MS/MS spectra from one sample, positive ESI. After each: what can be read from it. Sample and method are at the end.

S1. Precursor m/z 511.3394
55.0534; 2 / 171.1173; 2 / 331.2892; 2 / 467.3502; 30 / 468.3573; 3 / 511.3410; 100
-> Low-mass fragments fit 171.1173 C13H15+. No formula scored well. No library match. Eluted at 273 s.

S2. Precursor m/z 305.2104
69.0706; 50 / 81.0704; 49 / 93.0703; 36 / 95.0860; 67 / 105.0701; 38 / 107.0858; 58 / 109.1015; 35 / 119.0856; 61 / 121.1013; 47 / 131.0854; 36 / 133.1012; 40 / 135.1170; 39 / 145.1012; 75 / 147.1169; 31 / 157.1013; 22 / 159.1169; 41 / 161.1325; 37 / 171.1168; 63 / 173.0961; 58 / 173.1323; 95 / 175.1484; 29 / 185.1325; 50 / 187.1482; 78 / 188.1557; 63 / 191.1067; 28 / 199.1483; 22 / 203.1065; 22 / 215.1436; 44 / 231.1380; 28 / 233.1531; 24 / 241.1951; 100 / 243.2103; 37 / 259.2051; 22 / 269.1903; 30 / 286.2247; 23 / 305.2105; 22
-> Low-mass fragments fit 173.1323 C13H17+, 171.1168 C13H15+, 161.1325 C12H17+, 159.1169 C12H15+, 157.1013 C12H13+, 147.1169 C11H15+, 145.1012 C11H13+, 135.1170 C10H15+, 131.0854 C10H11+, 119.0856 C9H11+, 109.1015 C8H13+, 107.0858 C8H11+, 105.0701 C8H9+, 95.0860 C7H11+, 93.0703 C7H9+, 81.0704 C6H9+. No formula scored well. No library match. Eluted at 281 s.

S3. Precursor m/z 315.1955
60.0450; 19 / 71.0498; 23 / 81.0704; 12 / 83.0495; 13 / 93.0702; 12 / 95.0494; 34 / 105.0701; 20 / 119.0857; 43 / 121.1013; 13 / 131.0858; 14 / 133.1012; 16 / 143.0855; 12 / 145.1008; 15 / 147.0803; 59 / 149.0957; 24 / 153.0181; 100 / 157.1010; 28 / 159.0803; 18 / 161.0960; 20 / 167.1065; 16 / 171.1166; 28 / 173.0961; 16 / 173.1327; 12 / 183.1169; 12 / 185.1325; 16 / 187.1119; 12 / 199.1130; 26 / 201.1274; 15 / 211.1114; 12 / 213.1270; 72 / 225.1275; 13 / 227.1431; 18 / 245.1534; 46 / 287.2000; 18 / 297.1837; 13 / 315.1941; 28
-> Low-mass fragments fit 173.1327 C13H17+, 171.1166 C13H15+, 161.0960 C11H13O+, 159.0803 C11H11O+, 157.1010 C12H13+, 147.0803 C10H11O+, 143.0855 C11H11+, 131.0858 C10H11+, 119.0857 C9H11+, 105.0701 C8H9+, 95.0494 C6H7O+, 93.0702 C7H9+, 83.0495 C5H7O+, 81.0704 C6H9+, 71.0498 C4H7O+, 60.0450 C2H6NO+. No formula scored well. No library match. Eluted at 276 s.

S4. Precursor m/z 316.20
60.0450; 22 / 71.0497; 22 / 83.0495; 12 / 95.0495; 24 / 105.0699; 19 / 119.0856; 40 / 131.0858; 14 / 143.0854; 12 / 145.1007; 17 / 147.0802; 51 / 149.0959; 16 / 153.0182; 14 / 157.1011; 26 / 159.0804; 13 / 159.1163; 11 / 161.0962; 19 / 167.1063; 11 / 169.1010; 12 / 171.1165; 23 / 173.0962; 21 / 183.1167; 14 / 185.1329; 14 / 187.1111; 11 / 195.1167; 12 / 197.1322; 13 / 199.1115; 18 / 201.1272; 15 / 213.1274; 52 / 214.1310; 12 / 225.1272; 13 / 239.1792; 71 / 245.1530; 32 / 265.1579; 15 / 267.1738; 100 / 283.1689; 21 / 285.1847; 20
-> Low-mass fragments fit 169.1010 C13H13+, 157.1011 C12H13+, 149.0959 C10H13O+, 147.0802 C10H11O+, 143.0854 C11H11+, 131.0858 C10H11+, 119.0856 C9H11+, 105.0699 C8H9+, 95.0495 C6H7O+, 83.0495 C5H7O+, 71.0497 C4H7O+, 60.0450 C2H6NO+. No formula scored well. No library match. Eluted at 275 s.

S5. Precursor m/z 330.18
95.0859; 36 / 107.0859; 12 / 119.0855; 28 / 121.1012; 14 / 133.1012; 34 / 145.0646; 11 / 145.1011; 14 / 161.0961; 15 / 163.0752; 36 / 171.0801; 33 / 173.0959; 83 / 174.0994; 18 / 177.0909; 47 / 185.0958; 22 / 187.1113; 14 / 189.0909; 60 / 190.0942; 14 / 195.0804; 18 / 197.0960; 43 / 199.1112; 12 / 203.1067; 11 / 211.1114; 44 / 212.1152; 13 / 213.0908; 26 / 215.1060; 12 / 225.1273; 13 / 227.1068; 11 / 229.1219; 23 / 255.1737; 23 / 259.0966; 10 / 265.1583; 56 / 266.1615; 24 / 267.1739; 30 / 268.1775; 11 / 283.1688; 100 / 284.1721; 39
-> Low-mass fragments fit 173.0959 C12H13O+, 145.1011 C11H13+, 145.0646 C10H9O+, 119.0855 C9H11+, 107.0859 C8H11+, 95.0859 C7H11+. No formula scored well. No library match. Eluted at 278 s.

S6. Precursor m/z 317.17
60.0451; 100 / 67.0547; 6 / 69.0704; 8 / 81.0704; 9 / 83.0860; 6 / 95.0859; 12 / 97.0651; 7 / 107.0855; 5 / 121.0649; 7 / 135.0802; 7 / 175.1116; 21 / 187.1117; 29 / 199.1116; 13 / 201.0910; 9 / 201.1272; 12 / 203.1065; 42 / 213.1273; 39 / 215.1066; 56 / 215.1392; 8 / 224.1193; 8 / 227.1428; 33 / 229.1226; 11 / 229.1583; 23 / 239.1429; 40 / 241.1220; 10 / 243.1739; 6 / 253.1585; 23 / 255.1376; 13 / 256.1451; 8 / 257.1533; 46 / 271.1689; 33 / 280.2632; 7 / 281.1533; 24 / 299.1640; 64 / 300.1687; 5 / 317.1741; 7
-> Low-mass fragments fit 135.0802 C9H11O+, 121.0649 C8H9O+, 107.0855 C8H11+, 97.0651 C6H9O+, 95.0859 C7H11+, 83.0860 C6H11+, 81.0704 C6H9+, 69.0704 C5H9+, 67.0547 C5H7+. No formula scored well. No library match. Eluted at 284 s.

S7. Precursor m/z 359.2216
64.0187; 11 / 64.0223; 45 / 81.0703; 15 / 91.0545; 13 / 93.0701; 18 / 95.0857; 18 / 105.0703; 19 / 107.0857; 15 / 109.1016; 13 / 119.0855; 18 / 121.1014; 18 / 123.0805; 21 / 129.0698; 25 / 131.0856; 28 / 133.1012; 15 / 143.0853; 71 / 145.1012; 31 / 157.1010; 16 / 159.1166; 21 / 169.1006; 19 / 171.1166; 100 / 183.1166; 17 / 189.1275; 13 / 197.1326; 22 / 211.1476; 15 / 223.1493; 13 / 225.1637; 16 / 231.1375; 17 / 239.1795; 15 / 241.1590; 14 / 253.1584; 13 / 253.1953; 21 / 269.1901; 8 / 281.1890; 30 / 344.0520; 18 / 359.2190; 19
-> Low-mass fragments fit 171.1166 C13H15+, 159.1166 C12H15+, 157.1010 C12H13+, 145.1012 C11H13+, 143.0853 C11H11+, 131.0856 C10H11+, 129.0698 C10H9+, 123.0805 C8H11O+, 119.0855 C9H11+, 109.1016 C8H13+, 107.0857 C8H11+, 105.0703 C8H9+, 95.0857 C7H11+, 93.0701 C7H9+, 91.0545 C7H7+, 81.0703 C6H9+, 64.0187 C4H2N+. No formula scored well. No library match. Eluted at 276 s.

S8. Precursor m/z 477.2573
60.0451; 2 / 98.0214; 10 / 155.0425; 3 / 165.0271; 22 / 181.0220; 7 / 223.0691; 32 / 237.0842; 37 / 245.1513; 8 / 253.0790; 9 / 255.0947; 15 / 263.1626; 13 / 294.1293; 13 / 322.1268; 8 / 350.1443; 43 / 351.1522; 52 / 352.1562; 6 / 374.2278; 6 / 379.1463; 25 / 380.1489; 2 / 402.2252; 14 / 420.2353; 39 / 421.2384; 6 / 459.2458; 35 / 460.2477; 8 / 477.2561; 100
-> No formula scored well. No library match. Eluted at 274 s.

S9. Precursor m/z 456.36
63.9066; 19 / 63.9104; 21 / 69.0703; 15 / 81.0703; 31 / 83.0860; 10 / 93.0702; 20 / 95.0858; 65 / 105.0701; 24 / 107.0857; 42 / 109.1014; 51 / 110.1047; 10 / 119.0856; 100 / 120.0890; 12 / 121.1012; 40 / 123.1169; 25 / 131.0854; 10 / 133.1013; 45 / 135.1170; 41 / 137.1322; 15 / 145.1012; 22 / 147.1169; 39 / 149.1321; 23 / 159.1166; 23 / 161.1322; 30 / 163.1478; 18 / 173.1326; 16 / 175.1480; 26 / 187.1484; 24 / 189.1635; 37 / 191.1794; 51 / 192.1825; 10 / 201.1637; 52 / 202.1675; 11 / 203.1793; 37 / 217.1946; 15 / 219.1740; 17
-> Low-mass fragments fit 173.1326 C13H17+, 161.1322 C12H17+, 159.1166 C12H15+, 147.1169 C11H15+, 145.1012 C11H13+, 137.1322 C10H17+, 135.1170 C10H15+, 131.0854 C10H11+, 123.1169 C9H15+, 119.0856 C9H11+, 109.1014 C8H13+, 107.0857 C8H11+, 105.0701 C8H9+, 95.0858 C7H11+, 93.0702 C7H9+, 83.0860 C6H11+, 81.0703 C6H9+, 69.0703 C5H9+. No formula scored well. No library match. Eluted at 277 s.

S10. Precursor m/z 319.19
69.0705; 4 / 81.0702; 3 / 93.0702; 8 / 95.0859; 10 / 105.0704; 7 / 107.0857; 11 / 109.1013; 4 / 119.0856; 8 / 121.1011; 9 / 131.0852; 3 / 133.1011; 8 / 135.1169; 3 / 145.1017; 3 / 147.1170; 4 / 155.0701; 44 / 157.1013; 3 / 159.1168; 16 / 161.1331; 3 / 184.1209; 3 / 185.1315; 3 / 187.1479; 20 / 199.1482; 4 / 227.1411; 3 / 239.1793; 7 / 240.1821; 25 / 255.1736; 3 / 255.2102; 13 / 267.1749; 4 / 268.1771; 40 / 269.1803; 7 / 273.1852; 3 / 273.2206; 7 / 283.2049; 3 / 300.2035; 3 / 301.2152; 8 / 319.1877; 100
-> Low-mass fragments fit 161.1331 C12H17+, 159.1168 C12H15+, 157.1013 C12H13+, 155.0701 C8H11O3+, 147.1170 C11H15+, 145.1017 C11H13+, 135.1169 C10H15+, 131.0852 C10H11+, 119.0856 C9H11+, 109.1013 C8H13+, 107.0857 C8H11+, 105.0704 C8H9+, 95.0859 C7H11+, 93.0702 C7H9+, 81.0702 C6H9+, 69.0705 C5H9+. No formula scored well. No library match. Eluted at 279 s.

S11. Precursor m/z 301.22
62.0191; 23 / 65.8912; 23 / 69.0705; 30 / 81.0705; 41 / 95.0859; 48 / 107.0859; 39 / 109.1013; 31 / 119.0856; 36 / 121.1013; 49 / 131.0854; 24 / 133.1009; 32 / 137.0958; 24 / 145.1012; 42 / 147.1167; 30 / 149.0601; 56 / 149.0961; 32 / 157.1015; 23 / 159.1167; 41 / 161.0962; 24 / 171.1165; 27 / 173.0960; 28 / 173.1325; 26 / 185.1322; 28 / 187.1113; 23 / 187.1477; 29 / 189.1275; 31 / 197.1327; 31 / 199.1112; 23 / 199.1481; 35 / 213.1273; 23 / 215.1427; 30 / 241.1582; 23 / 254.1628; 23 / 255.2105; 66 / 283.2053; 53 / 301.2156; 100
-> Low-mass fragments fit 109.1013 C8H13+, 95.0859 C7H11+, 81.0705 C6H9+. No formula scored well. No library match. Eluted at 279 s.

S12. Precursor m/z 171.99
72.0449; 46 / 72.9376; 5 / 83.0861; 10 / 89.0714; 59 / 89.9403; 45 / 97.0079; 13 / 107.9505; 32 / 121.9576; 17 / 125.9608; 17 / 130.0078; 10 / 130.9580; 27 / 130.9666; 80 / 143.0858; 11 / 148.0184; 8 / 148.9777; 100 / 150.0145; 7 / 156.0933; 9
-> Reads as inorganic or metal-containing ion. Estimated probability 0.80. Eluted at 276 s.

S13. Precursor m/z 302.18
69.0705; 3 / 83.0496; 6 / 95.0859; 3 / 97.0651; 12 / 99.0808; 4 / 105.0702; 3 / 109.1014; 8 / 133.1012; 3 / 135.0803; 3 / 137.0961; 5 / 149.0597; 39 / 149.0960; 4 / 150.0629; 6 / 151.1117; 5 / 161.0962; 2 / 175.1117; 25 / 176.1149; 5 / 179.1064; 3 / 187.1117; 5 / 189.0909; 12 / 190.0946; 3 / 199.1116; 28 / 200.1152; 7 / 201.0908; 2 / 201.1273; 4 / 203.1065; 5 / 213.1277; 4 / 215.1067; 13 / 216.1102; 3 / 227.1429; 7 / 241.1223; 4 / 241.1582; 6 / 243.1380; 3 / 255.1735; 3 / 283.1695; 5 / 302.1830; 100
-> Low-mass fragments fit 151.1117 C10H15O+, 137.0961 C9H13O+, 109.1014 C8H13+, 99.0808 C6H11O+, 97.0651 C6H9O+, 95.0859 C7H11+, 83.0496 C5H7O+, 69.0705 C5H9+. No formula scored well. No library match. Eluted at 280 s.

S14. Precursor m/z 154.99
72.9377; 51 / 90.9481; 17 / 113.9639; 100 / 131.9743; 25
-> Reads as inorganic or metal-containing ion. Estimated probability 0.80. Eluted at 282 s.

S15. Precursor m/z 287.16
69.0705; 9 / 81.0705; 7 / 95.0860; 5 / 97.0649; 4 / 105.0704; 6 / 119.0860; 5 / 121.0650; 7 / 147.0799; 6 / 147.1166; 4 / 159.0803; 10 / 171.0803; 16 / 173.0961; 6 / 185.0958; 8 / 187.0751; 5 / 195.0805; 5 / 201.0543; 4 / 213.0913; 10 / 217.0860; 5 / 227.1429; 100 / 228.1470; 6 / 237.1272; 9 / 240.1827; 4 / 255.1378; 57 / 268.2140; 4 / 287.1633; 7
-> Low-mass fragments fit 121.0650 C8H9O+, 119.0860 C9H11+, 105.0704 C8H9+, 95.0860 C7H11+, 81.0705 C6H9+, 69.0705 C5H9+. No formula scored well. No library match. Eluted at 282 s.

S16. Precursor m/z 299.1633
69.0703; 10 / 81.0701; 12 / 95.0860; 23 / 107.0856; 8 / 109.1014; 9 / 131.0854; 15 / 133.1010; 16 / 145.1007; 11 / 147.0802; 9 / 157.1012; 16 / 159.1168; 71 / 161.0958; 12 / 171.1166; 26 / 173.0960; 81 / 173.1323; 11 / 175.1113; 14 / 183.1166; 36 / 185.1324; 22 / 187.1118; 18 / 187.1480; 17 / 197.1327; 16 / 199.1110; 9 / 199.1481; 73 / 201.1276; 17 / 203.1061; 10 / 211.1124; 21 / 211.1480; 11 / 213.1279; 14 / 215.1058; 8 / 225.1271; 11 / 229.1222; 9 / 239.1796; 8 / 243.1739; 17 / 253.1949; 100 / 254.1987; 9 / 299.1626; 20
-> Low-mass fragments fit 173.1323 C13H17+, 171.1166 C13H15+, 159.1168 C12H15+, 157.1012 C12H13+, 147.0802 C10H11O+, 131.0854 C10H11+, 109.1014 C8H13+, 107.0856 C8H11+, 95.0860 C7H11+, 81.0701 C6H9+, 69.0703 C5H9+. No formula scored well. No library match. Eluted at 277 s.

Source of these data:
Source: Euphorbiaceae
Instrument: Q-Exactive Plus
Preparation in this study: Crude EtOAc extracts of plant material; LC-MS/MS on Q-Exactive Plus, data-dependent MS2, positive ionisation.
Method: Q-Exactive Plus, ddMS2, positive mode
Extract: ethyl acetate
Material: plant crude extract
Setting: New Caledonia
Project: New Caledonian Euphorbiaceae part2
MassIVE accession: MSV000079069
